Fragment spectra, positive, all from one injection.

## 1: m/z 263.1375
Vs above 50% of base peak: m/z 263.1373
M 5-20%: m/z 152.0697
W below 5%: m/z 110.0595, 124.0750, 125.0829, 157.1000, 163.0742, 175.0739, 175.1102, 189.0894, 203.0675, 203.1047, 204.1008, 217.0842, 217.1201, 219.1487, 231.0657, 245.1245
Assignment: Tentative composition C14H19N2O3+. Eluted at 260 s.
Fragment ions: 110.0595 C6H8NO+; 124.0750 C7H10NO+; 152.0697 C8H10NO2+; 157.1000 C12H13+; 163.0742 C10H11O2+; 175.0739 C11H11O2+ (loss of C3H8N2O); 175.1102 C12H15O+ (loss of C2H4N2O2); 189.0894 C12H13O2+ (loss of C2H6N2O); 203.1047 C13H15O2+ (loss of CH4N2O); 204.1008 C12H14NO2+ (loss of C2H5NO); 217.0842 C13H13O3+ (loss of CH6N2); 219.1487 C13H19N2O+ (loss of CO2); 263.1373 C14H19N2O3+ precursor

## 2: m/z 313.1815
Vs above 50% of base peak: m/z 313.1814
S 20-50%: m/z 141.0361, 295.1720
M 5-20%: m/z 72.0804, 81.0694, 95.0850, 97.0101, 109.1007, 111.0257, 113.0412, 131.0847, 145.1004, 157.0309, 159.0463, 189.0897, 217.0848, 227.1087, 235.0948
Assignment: Tentative composition C17H29O3S+. A better scan would help confirm this. Eluted at 257 s.
Fragment ions: 81.0694 C6H9+; 95.0850 C7H11+; 97.0101 C5H5S+; 109.1007 C8H13+; 111.0257 C6H7S+; 113.0412 C6H9S+; 131.0847 C10H11+; 141.0361 C7H9OS+; 145.1004 C11H13+; 157.0309 C7H9O2S+; 159.0463 C7H11O2S+; 227.1087 C12H19O2S+ (loss of C5H10O); 295.1720 C17H27O2S+ (loss of H2O); 313.1814 C17H29O3S+ precursor

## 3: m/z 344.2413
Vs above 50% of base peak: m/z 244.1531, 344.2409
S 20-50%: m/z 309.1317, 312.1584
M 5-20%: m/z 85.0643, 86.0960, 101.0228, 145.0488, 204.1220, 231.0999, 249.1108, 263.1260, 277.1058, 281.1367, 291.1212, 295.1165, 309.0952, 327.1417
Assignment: Tentative composition C18H34NO5+. Eluted at 267 s.
Fragment ions: 85.0643 C5H9O+; 86.0960 C5H12N+; 101.0228 C4H5O3+; 145.0488 C6H9O4+; 204.1220 C9H18NO4+; 244.1531 C12H22NO4+; 344.2409 C18H34NO5+ precursor

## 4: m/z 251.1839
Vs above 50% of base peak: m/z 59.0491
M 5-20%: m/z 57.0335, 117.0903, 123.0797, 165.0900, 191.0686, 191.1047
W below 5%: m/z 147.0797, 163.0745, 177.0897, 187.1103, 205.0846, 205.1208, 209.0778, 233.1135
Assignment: Likely formula C12H26O5 ([M+H]+, ion C12H27O5+). Class: Organooxygen compounds. A better scan would help confirm this. Eluted at 274 s.
Fragment ions: 57.0335 C3H5O+; 59.0491 C3H7O+; 117.0903 C6H13O2+; 123.0797 C8H11O+
Ranked candidates for C12H26O5 [M+H]+: 0.48 Tetrapropylene glycol, CC(O)COC(C)COC(C)COC(C)CO; 0.06 CC(O)COCC(C)OC(C)COCC(C)O; 0.05 1-[2-[2-(2-hydroxypropoxy)propoxy]propoxy]propan-2-ol, CC(O)COCC(C)OCC(C)OCC(C)O; 0.03 3-[3-[3-(3-hydroxypropoxy)propoxy]propoxy]propan-1-ol, OCCCOCCCOCCCOCCCO; 0.38 other

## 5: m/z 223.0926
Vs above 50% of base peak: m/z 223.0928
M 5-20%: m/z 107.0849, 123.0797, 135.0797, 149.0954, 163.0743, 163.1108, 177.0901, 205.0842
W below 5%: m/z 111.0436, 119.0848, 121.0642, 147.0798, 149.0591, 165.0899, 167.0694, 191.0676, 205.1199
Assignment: Likely formula C10H16O4 ([M+Na]+, ion C10H16NaO4+). Eluted at 262 s.
Fragment ions: 107.0849 C8H11+; 111.0436 C6H7O2+; 119.0848 C9H11+; 121.0642 C8H9O+; 123.0797 C8H11O+; 135.0797 C9H11O+ (loss of CH5NaO3); 147.0798 C10H11O+ (loss of H5NaO3); 149.0591 C9H9O2+ (loss of CH7NaO2); 149.0954 C10H13O+ (loss of H3NaO3); 163.0743 C10H11O2+ (loss of H5NaO2); 165.0899 C10H13O2+ (loss of H3NaO2); 167.0694 C9H11O3+ (loss of CH5NaO); 191.0676 C9H12NaO3+ (loss of CH4O); 223.0928 C10H16NaO4+ precursor
Ranked candidates for C10H16O4 [M+Na]+: 0.09 Camphoric acid, CC1(C(=O)O)CCC(C(=O)O)C1(C)C; 0.91 other

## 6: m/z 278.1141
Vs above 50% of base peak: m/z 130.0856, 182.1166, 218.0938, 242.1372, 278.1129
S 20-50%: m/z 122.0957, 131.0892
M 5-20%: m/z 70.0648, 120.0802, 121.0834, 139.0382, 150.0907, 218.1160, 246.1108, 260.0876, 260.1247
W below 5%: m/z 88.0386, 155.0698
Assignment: Likely formula C12H20ClNO4 ([M+H]+, ion C12H21ClNO4+). Eluted at 254 s.
Fragment ions: 70.0648 C4H8N+; 88.0386 C3H6NO2+; 120.0802 C8H10N+; 122.0957 C8H12N+; 130.0856 C6H12NO2+; 139.0382 C7H7O3+; 150.0907 C9H12NO+; 155.0698 C8H11O3+; 182.1166 C10H16NO2+ (loss of C2H5ClO2); 218.0938 C10H17ClNO2+ (loss of C2H4O2); 242.1372 C12H20NO4+ (loss of HCl); 278.1129 C12H21ClNO4+ precursor

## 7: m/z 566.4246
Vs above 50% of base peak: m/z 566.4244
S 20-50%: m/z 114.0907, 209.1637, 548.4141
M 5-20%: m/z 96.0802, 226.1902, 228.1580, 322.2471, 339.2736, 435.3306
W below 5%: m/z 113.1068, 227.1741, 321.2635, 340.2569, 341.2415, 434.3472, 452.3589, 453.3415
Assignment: Tentatively O=C1CCCCCNC(=O)CCCCCNC(=O)CCCCCNC(=O)CCCCCNC(=O)CCCCCN1 (C30H55N5O5, [M+H]+). Eluted at 268 s.
Fragment ions: 96.0802 C6H10N+; 113.1068 C6H13N2+; 114.0907 C6H12NO+; 209.1637 C12H21N2O+; 226.1902 C12H24N3O+; 227.1741 C12H23N2O2+; 228.1580 C12H22NO3+; 321.2635 C18H33N4O+; 322.2471 C18H32N3O2+; 339.2736 C18H35N4O2+; 340.2569 C18H34N3O3+; 341.2415 C18H33N2O4+; 434.3472 C24H44N5O2+; 435.3306 C24H43N4O3+; 453.3415 C24H45N4O4+; 548.4141 C30H54N5O4+ (loss of H2O); 566.4244 C30H56N5O5+ precursor
Ranked candidates for C30H55N5O5 [M+H]+: 0.58 O=C1CCCCCNC(=O)CCCCCNC(=O)CCCCCNC(=O)CCCCCNC(=O)CCCCCN1; 0.42 other

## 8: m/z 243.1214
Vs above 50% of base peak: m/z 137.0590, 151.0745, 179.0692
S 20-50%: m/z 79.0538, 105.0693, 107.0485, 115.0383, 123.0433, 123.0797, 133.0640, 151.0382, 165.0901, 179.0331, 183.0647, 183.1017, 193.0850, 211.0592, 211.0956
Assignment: Likely formula C12H18O5 ([M+H]+, ion C12H19O5+). Eluted at 265 s.
Fragment ions: 79.0538 C6H7+; 105.0693 C8H9+; 107.0485 C7H7O+; 115.0383 C5H7O3+; 123.0433 C7H7O2+; 123.0797 C8H11O+; 133.0640 C9H9O+; 137.0590 C8H9O2+; 151.0745 C9H11O2+ (loss of C3H8O3); 165.0901 C10H13O2+ (loss of C2H6O3); 179.0692 C10H11O3+ (loss of C2H8O2); 183.0647 C9H11O4+ (loss of C3H8O); 193.0850 C11H13O3+ (loss of CH6O2); 211.0956 C11H15O4+ (loss of CH4O)

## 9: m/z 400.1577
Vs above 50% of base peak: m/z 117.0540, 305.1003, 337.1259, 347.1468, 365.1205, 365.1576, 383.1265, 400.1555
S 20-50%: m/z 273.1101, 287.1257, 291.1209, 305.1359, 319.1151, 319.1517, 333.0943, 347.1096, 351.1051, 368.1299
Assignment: Neutral losses: H2O + NH3 to 365.1205. Low-mass fragments fit 117.0540 C5H9O3+. Formula: undetermined. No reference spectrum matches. Eluted at 279 s.

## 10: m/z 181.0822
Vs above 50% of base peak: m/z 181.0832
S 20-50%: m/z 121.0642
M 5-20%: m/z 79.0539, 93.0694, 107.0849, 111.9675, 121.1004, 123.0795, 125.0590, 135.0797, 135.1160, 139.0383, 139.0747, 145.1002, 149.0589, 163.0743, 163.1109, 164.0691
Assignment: Tentative composition C8H14NaO3+. Eluted at 276 s.

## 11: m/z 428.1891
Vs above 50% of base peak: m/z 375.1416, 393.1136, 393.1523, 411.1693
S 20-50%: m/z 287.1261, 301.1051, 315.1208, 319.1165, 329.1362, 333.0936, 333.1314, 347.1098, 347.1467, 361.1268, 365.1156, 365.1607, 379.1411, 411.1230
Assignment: Neutral losses: H2O + NH3 to 393.1523. Formula: undetermined. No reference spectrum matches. Eluted at 274 s.

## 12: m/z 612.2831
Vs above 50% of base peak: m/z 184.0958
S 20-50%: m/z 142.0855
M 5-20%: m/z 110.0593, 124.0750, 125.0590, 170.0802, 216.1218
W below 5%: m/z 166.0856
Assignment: Tentative composition C26H46NO15+. A better scan would help confirm this. Eluted at 259 s.
Fragment ions: 110.0593 C6H8NO+; 124.0750 C7H10NO+; 125.0590 C7H9O2+; 142.0855 C7H12NO2+; 166.0856 C9H12NO2+; 170.0802 C8H12NO3+; 184.0958 C9H14NO3+; 216.1218 C10H18NO4+

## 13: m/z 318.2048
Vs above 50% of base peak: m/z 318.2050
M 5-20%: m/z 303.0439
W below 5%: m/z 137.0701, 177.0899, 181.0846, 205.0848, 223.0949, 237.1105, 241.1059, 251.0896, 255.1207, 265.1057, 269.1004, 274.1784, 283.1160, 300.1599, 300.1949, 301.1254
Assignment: Tentative composition C19H28NO3+. Eluted at 253 s.

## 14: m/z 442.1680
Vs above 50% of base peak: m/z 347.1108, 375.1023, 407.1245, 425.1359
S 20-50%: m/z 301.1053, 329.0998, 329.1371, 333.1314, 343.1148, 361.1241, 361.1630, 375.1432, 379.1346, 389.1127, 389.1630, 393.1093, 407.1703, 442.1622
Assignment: Likely formula C20H24O10 ([M+NH4]+, ion C20H28NO10+). Eluted at 266 s.

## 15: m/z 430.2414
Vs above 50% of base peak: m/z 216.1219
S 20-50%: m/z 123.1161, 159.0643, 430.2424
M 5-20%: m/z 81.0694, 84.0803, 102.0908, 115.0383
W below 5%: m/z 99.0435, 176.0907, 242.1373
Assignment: Tentatively COC(=O)CCC(=O)OCCN1C(C)(C)CC(OC(=O)CCC(=O)OC)CC1(C)C (C21H35NO8, [M+H]+). Class: Carboxylic acids and derivatives. Eluted at 278 s.
Fragment ions: 81.0694 C6H9+; 84.0803 C5H10N+; 99.0435 C5H7O2+; 102.0908 C5H12NO+; 115.0383 C5H7O3+; 123.1161 C9H15+; 159.0643 C7H11O4+; 216.1219 C10H18NO4+; 242.1373 C12H20NO4+; 430.2424 C21H36NO8+ precursor
Ranked candidates for C21H35NO8 [M+H]+: 0.66 COC(=O)CCC(=O)OCCN1C(C)(C)CC(OC(=O)CCC(=O)OC)CC1(C)C; 0.34 other

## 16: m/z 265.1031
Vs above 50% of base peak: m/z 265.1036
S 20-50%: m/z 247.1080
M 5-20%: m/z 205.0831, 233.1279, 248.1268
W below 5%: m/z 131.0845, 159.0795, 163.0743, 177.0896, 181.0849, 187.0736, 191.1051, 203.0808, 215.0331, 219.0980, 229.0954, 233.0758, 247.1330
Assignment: Likely formula C12H18O5 ([M+Na]+, ion C12H18NaO5+). Eluted at 257 s.

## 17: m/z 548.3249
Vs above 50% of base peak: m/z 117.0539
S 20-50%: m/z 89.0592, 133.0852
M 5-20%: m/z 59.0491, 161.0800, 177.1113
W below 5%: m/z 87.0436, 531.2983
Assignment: Likely COC(=O)COCCOCCOCCOCCOCCOCCOCCOCCOCCOCCO (C23H46O13, [M+NH4]+). Class: Carboxylic acids and derivatives. Eluted at 280 s.
Fragment ions: 59.0491 C3H7O+; 87.0436 C4H7O2+; 89.0592 C4H9O2+ (piece *CCOCCO); 117.0539 C5H9O3+; 133.0852 C6H13O3+ (piece *CCOCCOCCO); 161.0800 C7H13O4+; 177.1113 C8H17O4+ (piece *CCOCCOCCOCCO)
Ranked candidates for C23H46O13 [M+NH4]+: 0.73 COC(=O)COCCOCCOCCOCCOCCOCCOCCOCCOCCOCCO; 0.04 O=C(O)CCOCCOCCOCCOCCOCCOCCOCCOCCOCCOCCO; 0.23 other

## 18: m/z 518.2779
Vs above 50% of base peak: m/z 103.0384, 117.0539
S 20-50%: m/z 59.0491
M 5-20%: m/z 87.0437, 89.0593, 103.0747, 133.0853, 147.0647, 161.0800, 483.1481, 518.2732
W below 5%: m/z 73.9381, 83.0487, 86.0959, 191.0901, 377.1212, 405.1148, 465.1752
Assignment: Tentatively COC(=O)COCCOCCOCCOCCOCCOCCOCCOCCOCC(=O)O (C21H40O13, [M+NH4]+). Class: Carboxylic acids and derivatives. Eluted at 275 s.
Fragment ions: 59.0491 C3H7O+; 87.0437 C4H7O2+; 89.0593 C4H9O2+; 103.0384 C4H7O3+; 103.0747 C5H11O2+; 117.0539 C5H9O3+; 133.0853 C6H13O3+; 147.0647 C6H11O4+; 161.0800 C7H13O4+; 518.2732 C21H44NO13+ precursor
Ranked candidates for C21H40O13 [M+NH4]+: 0.63 COC(=O)COCCOCCOCCOCCOCCOCCOCCOCCOCC(=O)O; 0.37 other

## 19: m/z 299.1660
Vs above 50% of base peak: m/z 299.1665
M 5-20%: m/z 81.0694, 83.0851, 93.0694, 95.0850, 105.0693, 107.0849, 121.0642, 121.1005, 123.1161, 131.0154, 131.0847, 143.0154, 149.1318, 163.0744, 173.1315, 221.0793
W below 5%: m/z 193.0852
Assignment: Tentative composition C16H27O3S+. A better scan would help confirm this. Eluted at 261 s.
Fragment ions: 81.0694 C6H9+; 83.0851 C6H11+; 93.0694 C7H9+; 95.0850 C7H11+; 105.0693 C8H9+; 107.0849 C8H11+; 121.0642 C8H9O+; 121.1005 C9H13+; 123.1161 C9H15+; 131.0154 C5H7O2S+; 131.0847 C10H11+; 143.0154 C6H7O2S+; 149.1318 C11H17+; 163.0744 C10H11O2+; 173.1315 C13H17+; 193.0852 C11H13O3+; 299.1665 C16H27O3S+ precursor

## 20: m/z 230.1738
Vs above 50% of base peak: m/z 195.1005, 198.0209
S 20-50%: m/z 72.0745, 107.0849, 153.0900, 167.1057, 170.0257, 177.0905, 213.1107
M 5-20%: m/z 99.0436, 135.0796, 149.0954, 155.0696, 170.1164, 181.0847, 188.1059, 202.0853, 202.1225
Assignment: The ion is C12H24NO3+. Eluted at 272 s.

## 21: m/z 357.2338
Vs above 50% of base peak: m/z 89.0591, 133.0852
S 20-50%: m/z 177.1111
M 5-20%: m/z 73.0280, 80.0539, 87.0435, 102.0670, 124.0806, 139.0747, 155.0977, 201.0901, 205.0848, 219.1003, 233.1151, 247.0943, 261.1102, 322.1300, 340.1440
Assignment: Low-mass fragments fit 139.0747 C8H11O2+, 133.0852 C6H13O3+, 89.0591 C4H9O2+, 87.0435 C4H7O2+, 73.0280 C3H5O2+. Formula: undetermined. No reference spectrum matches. Eluted at 276 s.

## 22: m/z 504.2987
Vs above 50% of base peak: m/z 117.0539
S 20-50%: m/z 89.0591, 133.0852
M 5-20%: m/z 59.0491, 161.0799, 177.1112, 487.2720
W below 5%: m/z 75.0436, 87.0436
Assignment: Likely COC(=O)COCCOCCOCCOCCOCCOCCOCCOCCOCCO (C21H42O12, [M+NH4]+). Class: Carboxylic acids and derivatives. Eluted at 270 s.
Fragment ions: 59.0491 C3H7O+; 89.0591 C4H9O2+ (piece *CCOCCO); 117.0539 C5H9O3+; 133.0852 C6H13O3+ (piece *CCOCCOCCO); 161.0799 C7H13O4+; 177.1112 C8H17O4+ (piece *CCOCCOCCOCCO); 487.2720 C21H43O12+ (loss of NH3)
Ranked candidates for C21H42O12 [M+NH4]+: 0.78 COC(=O)COCCOCCOCCOCCOCCOCCOCCOCCOCCO; 0.22 other

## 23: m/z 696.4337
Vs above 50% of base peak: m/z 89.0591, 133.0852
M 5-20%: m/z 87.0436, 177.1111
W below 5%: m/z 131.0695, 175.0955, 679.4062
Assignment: Likely HO-PEG15-OH, OCCOCCOCCOCCOCCOCCOCCOCCOCCOCCOCCOCCOCCOCCOCCO (C30H62O16, [M+NH4]+). Class: Organooxygen compounds. Eluted at 276 s.
Fragment ions: 87.0436 C4H7O2+; 89.0591 C4H9O2+ (piece *CCOCCO); 131.0695 C6H11O3+; 133.0852 C6H13O3+ (piece *CCOCCOCCO); 177.1111 C8H17O4+ (piece *CCOCCOCCOCCO); 679.4062 C30H63O16+ (loss of NH3)
Ranked candidates for C30H62O16 [M+NH4]+: 0.89 HO-PEG15-OH, OCCOCCOCCOCCOCCOCCOCCOCCOCCOCCOCCOCCOCCOCCOCCO; 0.11 other

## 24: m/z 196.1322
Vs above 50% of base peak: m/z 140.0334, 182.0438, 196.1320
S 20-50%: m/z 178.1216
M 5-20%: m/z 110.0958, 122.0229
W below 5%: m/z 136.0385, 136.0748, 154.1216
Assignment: Tentative composition C11H18NO2+. Much of the strong signal is not assigned to this ion. Eluted at 252 s.

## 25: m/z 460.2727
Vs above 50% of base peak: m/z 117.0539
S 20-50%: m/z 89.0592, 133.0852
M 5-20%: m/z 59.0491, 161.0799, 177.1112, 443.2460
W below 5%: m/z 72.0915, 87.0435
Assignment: Likely COC(=O)COCCOCCOCCOCCOCCOCCOCCOCCO (C19H38O11, [M+NH4]+). Class: Carboxylic acids and derivatives. Eluted at 259 s.
Fragment ions: 59.0491 C3H7O+; 89.0592 C4H9O2+ (piece *CCOCCO); 117.0539 C5H9O3+; 133.0852 C6H13O3+ (piece *CCOCCOCCO); 161.0799 C7H13O4+; 177.1112 C8H17O4+ (piece *CCOCCOCCOCCO); 443.2460 C19H39O11+ (loss of NH3)
Ranked candidates for C19H38O11 [M+NH4]+: 0.73 COC(=O)COCCOCCOCCOCCOCCOCCOCCOCCO; 0.05 O=C(O)CCOCCOCCOCCOCCOCCOCCOCCOCCO; 0.22 other

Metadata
Source given for the study: environmental samples
Study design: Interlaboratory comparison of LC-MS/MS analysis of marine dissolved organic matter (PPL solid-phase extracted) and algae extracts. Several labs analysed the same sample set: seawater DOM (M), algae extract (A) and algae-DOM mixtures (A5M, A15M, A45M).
Material: algae extract 5% in marine DOM
Method: laboratory 30
Extract: PPL solid-phase extraction
Data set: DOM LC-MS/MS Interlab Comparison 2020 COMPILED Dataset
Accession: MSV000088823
